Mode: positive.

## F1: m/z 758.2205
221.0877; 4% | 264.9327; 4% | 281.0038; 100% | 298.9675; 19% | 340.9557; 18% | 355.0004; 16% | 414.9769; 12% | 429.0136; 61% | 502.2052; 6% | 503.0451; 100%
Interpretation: Likely siloxane background ion. A better scan would help confirm this. Confidence 0.93. Observed at 22.8 min.

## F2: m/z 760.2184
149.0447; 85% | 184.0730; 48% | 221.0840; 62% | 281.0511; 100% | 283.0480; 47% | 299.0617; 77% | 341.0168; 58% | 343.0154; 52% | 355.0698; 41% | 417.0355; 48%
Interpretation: By mass alone: 149.0447 C5H9O5+. Observed at 22.8 min.

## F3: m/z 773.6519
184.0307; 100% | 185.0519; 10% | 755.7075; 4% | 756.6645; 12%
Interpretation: Ion C44H90N2O6P+, likely [M+H]+ of C44H89N2O6P; structure open. A better scan would help confirm this. Confidence 0.80. Observed at 22.8 min.

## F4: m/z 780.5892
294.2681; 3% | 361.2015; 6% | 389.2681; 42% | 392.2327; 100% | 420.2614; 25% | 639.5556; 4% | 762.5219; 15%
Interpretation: Best ion formula, uncertain: C45H83NO7P+. A better scan would help confirm this. Confidence 0.67. Observed at 22.8 min.
Peaks:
m/z 389.2681 C24H37O4+

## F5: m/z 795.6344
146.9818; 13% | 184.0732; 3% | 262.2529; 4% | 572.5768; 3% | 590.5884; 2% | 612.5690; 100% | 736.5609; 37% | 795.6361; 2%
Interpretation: Ion C44H89N2NaO6P+, likely [M+Na]+ of C44H89N2O6P; structure open. Confidence 0.76. Observed at 22.8 min.
Peaks:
m/z 795.6361 precursor
m/z 736.5609 C41H80NNaO6P+ loss of C3H9N
m/z 146.9818 C2H5NaO4P+

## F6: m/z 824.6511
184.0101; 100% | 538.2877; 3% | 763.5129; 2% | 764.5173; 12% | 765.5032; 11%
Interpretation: Best ion formula, uncertain: C48H91NO7P+. A better scan would help confirm this. Some main peaks are unassigned, so the spectrum may be mixed. Observed at 22.9 min.

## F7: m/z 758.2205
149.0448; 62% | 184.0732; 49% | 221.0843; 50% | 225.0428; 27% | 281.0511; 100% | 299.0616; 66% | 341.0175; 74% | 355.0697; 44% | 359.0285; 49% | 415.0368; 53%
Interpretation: By mass alone: 149.0448 C5H9O5+. Observed at 22.9 min.

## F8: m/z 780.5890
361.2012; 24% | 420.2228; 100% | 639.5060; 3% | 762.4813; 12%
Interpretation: Best ion formula, uncertain: C45H83NO7P+. Observed at 23.0 min.

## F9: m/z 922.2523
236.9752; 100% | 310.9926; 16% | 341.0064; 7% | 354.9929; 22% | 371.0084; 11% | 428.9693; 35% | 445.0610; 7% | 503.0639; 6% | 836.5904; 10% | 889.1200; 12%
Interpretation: Likely siloxane background ion. A better scan would help confirm this. Confidence 0.93. Observed at 23.0 min.

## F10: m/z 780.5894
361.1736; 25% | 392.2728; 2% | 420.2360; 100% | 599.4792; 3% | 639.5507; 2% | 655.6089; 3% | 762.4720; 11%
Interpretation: Best ion formula, uncertain: C45H83NO7P+. A better scan would help confirm this. Observed at 23.1 min.

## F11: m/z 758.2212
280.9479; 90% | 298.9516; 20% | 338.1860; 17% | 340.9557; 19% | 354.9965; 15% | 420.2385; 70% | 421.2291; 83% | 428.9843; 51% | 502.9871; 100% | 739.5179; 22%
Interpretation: Likely siloxane background ion. A better scan would help confirm this. Confidence 0.93. Observed at 23.2 min.

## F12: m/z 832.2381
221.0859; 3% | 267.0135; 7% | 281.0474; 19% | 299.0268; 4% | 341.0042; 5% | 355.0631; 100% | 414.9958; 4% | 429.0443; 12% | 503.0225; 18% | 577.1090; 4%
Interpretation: Likely siloxane background ion. A better scan would help confirm this. Confidence 0.93. Observed at 23.4 min.

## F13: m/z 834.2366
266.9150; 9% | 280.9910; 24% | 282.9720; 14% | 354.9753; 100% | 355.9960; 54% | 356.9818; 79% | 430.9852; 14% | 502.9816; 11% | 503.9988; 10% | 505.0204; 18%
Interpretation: Likely siloxane background ion. A better scan would help confirm this. Confidence 0.93. Observed at 23.4 min.

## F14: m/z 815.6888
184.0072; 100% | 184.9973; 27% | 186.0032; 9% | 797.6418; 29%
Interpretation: Best ion formula, uncertain: C47H94N2O6P+. What was isolated is the M+2 isotope of that ion. Confidence 0.50. Observed at 23.4 min.

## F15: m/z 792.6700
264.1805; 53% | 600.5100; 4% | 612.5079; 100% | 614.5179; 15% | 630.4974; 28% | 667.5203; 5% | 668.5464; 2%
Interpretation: Ion formula C48H90NO7+; adduct and structure open. A better scan would help confirm this. Some main peaks are unassigned, so the spectrum may be mixed. Observed at 23.5 min.

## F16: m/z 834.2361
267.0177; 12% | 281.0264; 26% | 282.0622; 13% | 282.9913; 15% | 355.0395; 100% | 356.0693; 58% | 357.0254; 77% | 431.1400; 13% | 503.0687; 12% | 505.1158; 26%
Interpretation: Likely siloxane background ion. A better scan would help confirm this. Confidence 0.93. Observed at 23.5 min.

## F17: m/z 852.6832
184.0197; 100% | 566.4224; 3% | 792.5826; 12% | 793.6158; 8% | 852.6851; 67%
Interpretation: Best ion formula, uncertain: C50H95NO7P+. A better scan would help confirm this. Some main peaks are unassigned, so the spectrum may be mixed. Observed at 23.9 min.

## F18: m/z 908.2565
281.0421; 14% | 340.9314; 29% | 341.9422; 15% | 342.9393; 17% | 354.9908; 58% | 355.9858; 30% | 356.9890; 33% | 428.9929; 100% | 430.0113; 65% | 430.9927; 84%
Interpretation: Likely siloxane background ion. A better scan would help confirm this. Confidence 0.93. Observed at 24.0 min.

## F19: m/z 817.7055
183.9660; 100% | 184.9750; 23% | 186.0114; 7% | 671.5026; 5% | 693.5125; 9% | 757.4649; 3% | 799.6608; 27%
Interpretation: Best ion formula, uncertain: C47H96N2O6P+. What was isolated is the M+2 isotope of that ion. Observed at 24.1 min.

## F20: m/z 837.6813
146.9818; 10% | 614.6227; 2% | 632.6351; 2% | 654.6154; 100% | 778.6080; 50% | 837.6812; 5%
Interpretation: Likely the lipid SM 42:1;O2 (C47H95N2O6P, [M+Na]+). Confidence 0.83. Observed at 24.1 min.
Peaks:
m/z 837.6812 precursor
m/z 778.6080 C44H86NNaO6P+ loss of C3H9N
m/z 654.6154 C42H81NNaO2+ loss of C5H14NO4P
m/z 146.9818 C2H5NaO4P+

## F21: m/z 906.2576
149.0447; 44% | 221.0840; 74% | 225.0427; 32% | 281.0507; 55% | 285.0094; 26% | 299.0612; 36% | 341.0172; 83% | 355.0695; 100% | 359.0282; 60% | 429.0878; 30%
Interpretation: By mass alone: 149.0447 C5H9O5+. Observed at 24.1 min.

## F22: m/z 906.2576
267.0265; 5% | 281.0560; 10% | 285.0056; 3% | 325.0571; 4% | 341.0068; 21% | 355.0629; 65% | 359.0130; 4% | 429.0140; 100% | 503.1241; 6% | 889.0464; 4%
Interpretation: Likely siloxane background ion. A better scan would help confirm this. Confidence 0.93. Observed at 24.1 min.

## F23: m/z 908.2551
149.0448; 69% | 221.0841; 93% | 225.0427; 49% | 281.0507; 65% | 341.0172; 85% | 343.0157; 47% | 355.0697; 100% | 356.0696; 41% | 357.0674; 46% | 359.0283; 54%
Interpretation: By mass alone: 149.0448 C5H9O5+. Observed at 24.1 min.

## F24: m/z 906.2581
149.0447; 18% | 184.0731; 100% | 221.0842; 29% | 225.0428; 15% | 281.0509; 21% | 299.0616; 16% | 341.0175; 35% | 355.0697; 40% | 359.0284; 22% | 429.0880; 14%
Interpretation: By mass alone: 149.0447 C5H9O5+. Observed at 24.3 min.

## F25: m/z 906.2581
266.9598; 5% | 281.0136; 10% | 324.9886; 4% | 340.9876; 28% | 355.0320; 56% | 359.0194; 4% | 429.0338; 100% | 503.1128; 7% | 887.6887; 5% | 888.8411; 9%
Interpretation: Likely siloxane background ion. A better scan would help confirm this. Confidence 0.93. Observed at 24.3 min.

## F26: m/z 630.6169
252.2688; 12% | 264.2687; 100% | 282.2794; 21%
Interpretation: Tentatively the lipid Cer 42:2;O2 (C42H81NO3, [M+H-H2O]+). Confidence 0.67. Observed at 24.4 min.
Peaks:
m/z 282.2794 C18H36NO+
m/z 264.2687 C18H34N+
m/z 252.2688 C17H34N+

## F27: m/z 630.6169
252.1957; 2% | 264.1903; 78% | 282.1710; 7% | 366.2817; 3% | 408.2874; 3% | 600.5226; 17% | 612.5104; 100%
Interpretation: Ion formula C42H80NO2+; adduct and structure open. A better scan would help confirm this. Some main peaks are unassigned, so the spectrum may be mixed. Observed at 24.4 min.

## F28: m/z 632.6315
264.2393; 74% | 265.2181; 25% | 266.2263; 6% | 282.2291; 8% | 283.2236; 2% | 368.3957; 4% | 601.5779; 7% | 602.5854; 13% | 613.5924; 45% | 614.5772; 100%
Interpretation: Ion formula C42H82NO2+; adduct and structure open. A better scan would help confirm this. Some main peaks are unassigned, so the spectrum may be mixed. Observed at 24.4 min.

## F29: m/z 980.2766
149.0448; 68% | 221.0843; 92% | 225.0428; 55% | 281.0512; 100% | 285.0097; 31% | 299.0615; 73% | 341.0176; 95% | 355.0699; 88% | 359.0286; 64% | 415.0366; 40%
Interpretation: By mass alone: 149.0448 C5H9O5+. Observed at 24.5 min.

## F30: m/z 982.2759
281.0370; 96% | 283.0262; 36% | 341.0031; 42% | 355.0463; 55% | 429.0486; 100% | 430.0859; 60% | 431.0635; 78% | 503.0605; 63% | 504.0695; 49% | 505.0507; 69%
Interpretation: Likely siloxane background ion. A better scan would help confirm this. Confidence 0.93. Observed at 24.5 min.

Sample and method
Sample origin: Homo sapiens
Acquired on: LTQ Velos ETD
Clinical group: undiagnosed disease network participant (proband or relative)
Method: LC-MS/MS lipidomics positive mode
Material: blood plasma
Project: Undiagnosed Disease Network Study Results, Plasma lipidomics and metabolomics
